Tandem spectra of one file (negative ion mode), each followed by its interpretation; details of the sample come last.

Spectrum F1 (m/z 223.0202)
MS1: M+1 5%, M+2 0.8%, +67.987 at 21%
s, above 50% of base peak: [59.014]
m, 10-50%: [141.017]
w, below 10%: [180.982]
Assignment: Probably not a sample metabolite as such: salt cluster ion, C6H9O6Na2-. Estimated probability 0.97. Elutes at 9.2 min. Energy setting: 77.

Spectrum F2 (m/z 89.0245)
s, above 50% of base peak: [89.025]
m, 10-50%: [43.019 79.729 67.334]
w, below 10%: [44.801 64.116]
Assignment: Ion formula C3H5O3-; adduct and structure open. This scan alone may not settle the call. Estimated probability 0.98. Elutes at 9.1 min. Energy setting: 77.
Fragment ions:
- 43.019 C2H3O- (loss of CH2O2)
- 89.025 C3H5O3- precursor

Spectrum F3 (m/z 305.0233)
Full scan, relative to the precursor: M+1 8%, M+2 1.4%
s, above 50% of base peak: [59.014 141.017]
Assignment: Probably not a sample metabolite as such: salt cluster ion, C8H12O8Na3-. Estimated probability 0.97. Elutes at 9.1 min. Energy setting: 77.

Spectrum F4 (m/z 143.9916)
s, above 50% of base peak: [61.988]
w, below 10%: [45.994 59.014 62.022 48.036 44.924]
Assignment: Probably not a sample metabolite as such: salt cluster ion, C2H3NO5Na-. Estimated probability 0.97. Elutes at 9.1 min. Energy setting: 77.

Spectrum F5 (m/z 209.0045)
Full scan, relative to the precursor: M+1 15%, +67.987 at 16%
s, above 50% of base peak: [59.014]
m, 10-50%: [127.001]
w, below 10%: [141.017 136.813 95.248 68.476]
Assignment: Probably not a sample metabolite as such: salt cluster ion, C5H7O6Na2-. Estimated probability 0.97. Elutes at 9.1 min. Energy setting: 77.

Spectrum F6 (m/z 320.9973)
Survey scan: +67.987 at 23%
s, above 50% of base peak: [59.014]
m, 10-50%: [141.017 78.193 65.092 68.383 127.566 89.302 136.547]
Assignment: Probably not a sample metabolite as such: salt cluster ion, C8H12O8Na2K-. This scan alone may not settle the call. Estimated probability 0.95. Elutes at 9.2 min. Energy setting: 77.

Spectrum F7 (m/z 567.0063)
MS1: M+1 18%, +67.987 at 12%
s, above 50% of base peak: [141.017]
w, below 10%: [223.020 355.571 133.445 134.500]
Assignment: Probably not a sample metabolite as such: salt cluster ion, C12H21O16PNa5-. Estimated probability 0.75. Elutes at 9.1 min. Energy setting: 77.

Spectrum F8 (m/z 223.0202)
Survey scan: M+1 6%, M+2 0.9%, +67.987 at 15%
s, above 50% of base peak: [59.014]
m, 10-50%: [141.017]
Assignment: Probably not a sample metabolite as such: salt cluster ion, C6H9O6Na2-. Estimated probability 0.97. Elutes at 9.0 min. Energy setting: 77.

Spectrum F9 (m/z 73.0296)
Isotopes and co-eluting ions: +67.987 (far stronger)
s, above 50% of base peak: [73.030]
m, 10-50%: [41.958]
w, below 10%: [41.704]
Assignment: Ion formula probably C3H5O2-. This scan alone may not settle the call. Elutes at 9.0 min. Energy setting: 77.

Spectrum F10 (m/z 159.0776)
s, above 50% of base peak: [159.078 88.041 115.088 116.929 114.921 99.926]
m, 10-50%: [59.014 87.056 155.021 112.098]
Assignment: [M-H]- of C6H12N2O3; probably alanyl-L-alanine, CC(N)C(=O)NC(C)C(=O)O or a near isomer. Estimated probability 0.81. Elutes at 9.1 min. Energy setting: 77.
Possible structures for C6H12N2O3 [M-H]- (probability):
- alanyl-L-alanine, CC(N)C(=O)NC(C)C(=O)O 0.81
- 4-amino-2-(aminomethyl)-3-oxopentanoic acid, CC(N)C(=O)C(CN)C(=O)O 0.03
- not listed 0.16
Fragment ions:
- 59.014 C2H3O2-
- 87.056 C3H7N2O- (loss of C3H4O2)
- 88.041 C3H6NO2- (loss of C3H5NO)
- 115.088 C5H11N2O- (loss of CO2)
- 159.078 C6H11N2O3- precursor

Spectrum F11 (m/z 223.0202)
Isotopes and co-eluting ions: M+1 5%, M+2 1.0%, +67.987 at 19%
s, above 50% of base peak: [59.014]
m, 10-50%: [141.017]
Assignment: Probably not a sample metabolite as such: salt cluster ion, C6H9O6Na2-. Estimated probability 0.97. Elutes at 9.1 min. Energy setting: 77.

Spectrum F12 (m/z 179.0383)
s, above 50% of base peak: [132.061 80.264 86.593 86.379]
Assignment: Ion formula C6H11O4S-; adduct and structure open. This scan alone may not settle the call. Much of the strong signal is not assigned to this ion. Elutes at 9.1 min. Energy setting: 77.

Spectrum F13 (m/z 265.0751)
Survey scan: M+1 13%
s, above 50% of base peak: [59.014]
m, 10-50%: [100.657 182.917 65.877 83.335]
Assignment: Ion formula C10H17O6S-; adduct and structure open. This scan alone may not settle the call. Estimated probability 0.91. Elutes at 9.1 min. Energy setting: 77.
Fragment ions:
- 59.014 C2H3O2-

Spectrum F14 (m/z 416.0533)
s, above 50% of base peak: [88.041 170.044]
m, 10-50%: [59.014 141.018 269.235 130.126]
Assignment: Ranked ion formulas (unconfirmed): C16H13F3N3O5S- (score 0.36, explains 79%). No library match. Elutes at 9.0 min. Energy setting: 77.

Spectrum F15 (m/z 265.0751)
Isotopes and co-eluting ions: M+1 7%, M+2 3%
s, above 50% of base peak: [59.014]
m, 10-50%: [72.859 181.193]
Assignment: Ion formula C10H17O6S-; adduct and structure open. This scan alone may not settle the call. Estimated probability 0.91. Elutes at 9.1 min. Energy setting: 77.
Fragment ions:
- 59.014 C2H3O2-

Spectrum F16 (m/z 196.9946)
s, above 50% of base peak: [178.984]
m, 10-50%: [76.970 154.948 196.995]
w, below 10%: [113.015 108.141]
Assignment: Reads as inorganic or metal-containing ion. This scan alone may not settle the call. Estimated probability 0.78. Elutes at 9.1 min. Energy setting: 77.

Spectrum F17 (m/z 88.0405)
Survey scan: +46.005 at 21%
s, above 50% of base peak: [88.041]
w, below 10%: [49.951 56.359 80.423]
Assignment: Ion formula C3H6NO2-; adduct and structure open. This scan alone may not settle the call. Elutes at 9.1 min. Energy setting: 77.

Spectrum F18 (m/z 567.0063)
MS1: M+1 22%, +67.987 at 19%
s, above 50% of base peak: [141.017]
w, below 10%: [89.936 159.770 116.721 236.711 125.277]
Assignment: Probably not a sample metabolite as such: salt cluster ion, C12H21O16PNa5-. This scan alone may not settle the call. Estimated probability 0.74. Elutes at 9.1 min. Energy setting: 77.

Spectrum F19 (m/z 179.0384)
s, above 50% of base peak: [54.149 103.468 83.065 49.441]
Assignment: Ion formula probably C6H11O4S-. This scan alone may not settle the call. Much of the strong signal is not assigned to this ion. Elutes at 9.1 min. Energy setting: 77.

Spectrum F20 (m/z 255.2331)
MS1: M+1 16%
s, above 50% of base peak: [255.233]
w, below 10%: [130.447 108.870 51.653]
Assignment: Ion formula C16H31O2-; adduct and structure open. This scan alone may not settle the call. Elutes at 9.1 min. Energy setting: 77.

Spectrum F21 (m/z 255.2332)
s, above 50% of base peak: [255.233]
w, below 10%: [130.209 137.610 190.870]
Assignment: Ion formula probably C16H31O2-. This scan alone may not settle the call. Elutes at 9.1 min. Energy setting: 77.

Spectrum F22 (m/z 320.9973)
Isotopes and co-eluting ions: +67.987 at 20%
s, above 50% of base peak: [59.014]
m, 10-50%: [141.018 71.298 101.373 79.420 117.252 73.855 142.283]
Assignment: Probably not a sample metabolite as such: salt cluster ion, C8H12O8Na2K-. Estimated probability 0.97. Elutes at 9.1 min. Energy setting: 77.

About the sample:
Sample origin: Escherichia coli
Mass spectrometer: Thermo Orbitrap Exploris 240
Sample metadata: strain: clinical isolate; dose: 4x MIC; time: 0 h; material: bacterial cell pellet
Title: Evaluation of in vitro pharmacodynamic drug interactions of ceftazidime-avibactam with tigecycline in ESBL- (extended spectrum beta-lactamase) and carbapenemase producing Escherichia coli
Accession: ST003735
